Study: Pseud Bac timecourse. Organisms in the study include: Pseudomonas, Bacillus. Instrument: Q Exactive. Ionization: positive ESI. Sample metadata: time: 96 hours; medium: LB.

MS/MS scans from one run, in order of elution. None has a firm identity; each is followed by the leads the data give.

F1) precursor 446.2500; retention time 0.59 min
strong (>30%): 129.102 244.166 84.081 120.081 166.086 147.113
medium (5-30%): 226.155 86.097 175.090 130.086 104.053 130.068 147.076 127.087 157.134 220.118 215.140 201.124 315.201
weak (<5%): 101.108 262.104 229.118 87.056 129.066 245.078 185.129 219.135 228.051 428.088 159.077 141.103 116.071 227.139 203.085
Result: By mass alone: 157.134 C8H17N2O+, 147.113 C6H15N2O2+, 147.076 C5H11N2O3+, 129.102 C6H13N2O+, 127.087 C6H11N2O+, 120.081 C8H10N+, 86.097 C5H12N+, 84.081 C5H10N+. Commonly read as 120.081 (phenylalanine immonium), 86.097 (leucine or isoleucine immonium), 84.081 (lysine or pipecolate immonium), though other structures fit. Ranked ion formulas (unconfirmed): C20H36N3O8+ 0.36. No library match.

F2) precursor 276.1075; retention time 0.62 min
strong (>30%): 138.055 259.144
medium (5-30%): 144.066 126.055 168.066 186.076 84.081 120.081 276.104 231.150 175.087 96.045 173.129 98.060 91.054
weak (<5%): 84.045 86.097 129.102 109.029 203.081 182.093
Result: Likely N-Acetylmuramic Acid, CC(=O)NC1C(O)OC(CO)C(O)C1OC(C)C(=O)O (C11H19NO8, [M+H-H2O]+). Likely class: Organooxygen compounds. Estimated probability 0.74.
Assigned peaks: 186.076 = C8H12NO4+ (loss of C3H6O3) | 168.066 = C8H10NO3+ | 144.066 = C6H10NO3+ | 138.055 = C7H8NO2+ | 126.055 = C6H8NO2+ | 120.081 = C8H10N+ | 98.060 = C5H8NO+ | 96.045 = C5H6NO+ | 91.054 = C7H7+ | 84.081 = C5H10N+ | 84.045 = C4H6NO+
Chance of each structure: N-Acetylmuramic Acid, CC(=O)NC1C(O)OC(CO)C(O)C1OC(C)C(=O)O as [M+H-H2O]+: 74% | CC(O)=NC1C2OCC(O2)C(O)C1OC(C)C(=O)O as [M+H]+: 13% | not listed: 13%

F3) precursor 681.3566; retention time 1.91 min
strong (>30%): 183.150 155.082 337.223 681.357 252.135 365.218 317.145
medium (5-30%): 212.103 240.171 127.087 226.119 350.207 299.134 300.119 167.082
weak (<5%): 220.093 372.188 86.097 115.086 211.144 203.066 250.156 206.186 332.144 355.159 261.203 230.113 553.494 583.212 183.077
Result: By mass alone: 155.082 C7H11N2O2+, 127.087 C6H11N2O+. No formula scored well. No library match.

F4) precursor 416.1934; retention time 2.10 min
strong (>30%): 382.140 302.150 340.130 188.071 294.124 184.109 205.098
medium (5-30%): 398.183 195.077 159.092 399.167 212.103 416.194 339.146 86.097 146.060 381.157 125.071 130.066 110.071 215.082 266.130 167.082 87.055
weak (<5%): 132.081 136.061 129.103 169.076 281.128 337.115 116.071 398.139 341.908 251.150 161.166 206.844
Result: Composition C20H26N5O5+; not identified further. Likely class: Carboxylic acids and derivatives. Estimated probability 1.00.
Assigned peaks: 416.194 = C20H26N5O5+ (precursor) | 399.167 = C20H23N4O5+ (loss of NH3) | 398.183 = C20H24N5O4+ (loss of H2O) | 381.157 = C20H21N4O4+ (loss of H2O + NH3) | 340.130 = C18H18N3O4+ (loss of C2H8N2O) | 339.146 = C18H19N4O3+ (loss of C2H7NO2) | 302.150 = C16H20N3O3+ | 294.124 = C17H16N3O2+ | 266.130 = C16H16N3O+ | 215.082 = C12H11N2O2+ | 212.103 = C9H14N3O3+ | 205.098 = C11H13N2O2+ | 195.077 = C9H11N2O3+ | 188.071 = C11H10NO2+ | 184.109 = C8H14N3O2+ | 167.082 = C8H11N2O2+ | 159.092 = C10H11N2+ | 146.060 = C9H8NO+ | 132.081 = C9H10N+ | 130.066 = C9H8N+ | 125.071 = C6H9N2O+ | 110.071 = C5H8N3+ | 87.055 = C3H7N2O+ | 86.097 = C5H12N+

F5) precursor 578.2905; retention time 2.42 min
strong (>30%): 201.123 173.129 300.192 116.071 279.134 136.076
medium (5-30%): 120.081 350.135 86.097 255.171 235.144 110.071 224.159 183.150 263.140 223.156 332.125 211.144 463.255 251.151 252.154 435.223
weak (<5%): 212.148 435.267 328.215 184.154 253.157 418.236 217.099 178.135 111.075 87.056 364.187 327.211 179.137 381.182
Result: By mass alone: 173.129 C8H17N2O2+, 136.076 C8H10NO+, 120.081 C8H10N+, 116.071 C5H10NO2+, 110.071 C5H8N3+, 86.097 C5H12N+. Commonly read as 136.076 (tyrosine immonium), 120.081 (phenylalanine immonium), though other structures fit. No formula scored well. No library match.

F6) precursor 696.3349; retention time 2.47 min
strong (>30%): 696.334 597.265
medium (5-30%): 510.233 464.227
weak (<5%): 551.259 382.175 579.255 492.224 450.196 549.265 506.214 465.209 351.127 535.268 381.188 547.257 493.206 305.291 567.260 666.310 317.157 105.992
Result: Tentatively CC(C)C(NC(=O)C(CO)NC(=O)C(CCC(N)=O)NC(=O)C1CCCN1C(=O)C1CCCN1C(=O)C(N)Cc1ccccc1)C(=O)O or a related isomer (C32H47N7O9, [M+Na]+). Estimated probability 0.64.
Chance of each structure for C32H47N7O9 [M+Na]+: CC(C)C(NC(=O)C(CO)NC(=O)C(CCC(N)=O)NC(=O)C1CCCN1C(=O)C1CCCN1C(=O)C(N)Cc1ccccc1)C(=O)O: 64% | not listed: 36%

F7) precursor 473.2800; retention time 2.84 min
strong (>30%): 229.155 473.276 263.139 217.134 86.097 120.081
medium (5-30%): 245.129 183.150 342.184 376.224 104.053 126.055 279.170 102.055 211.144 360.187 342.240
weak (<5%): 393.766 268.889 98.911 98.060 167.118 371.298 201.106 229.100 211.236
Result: By mass alone: 126.055 C6H8NO2+, 120.081 C8H10N+, 102.055 C4H8NO2+, 86.097 C5H12N+. Commonly read as 120.081 (phenylalanine immonium), 86.097 (leucine or isoleucine immonium), though other structures fit. Ranked ion formulas (unconfirmed): C30H37N2O3+ 0.45. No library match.

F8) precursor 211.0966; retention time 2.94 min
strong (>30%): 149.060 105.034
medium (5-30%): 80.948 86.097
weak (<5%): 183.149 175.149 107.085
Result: Likely 2-(2-Hydroxyethoxy)ethyl benzoate, O=C(OCCOCCO)c1ccccc1 (C11H14O4, [M+H]+). Likely class: Benzene and substituted derivatives. Estimated probability 0.81.
Assigned peaks: 149.060 = C9H9O2+ (*CCOC(=O)c1ccccc1) | 105.034 = C7H5O+ benzoyl
Chance of each structure for C11H14O4 [M+H]+: 2-(2-Hydroxyethoxy)ethyl benzoate, O=C(OCCOCCO)c1ccccc1: 81% | not listed: 19%
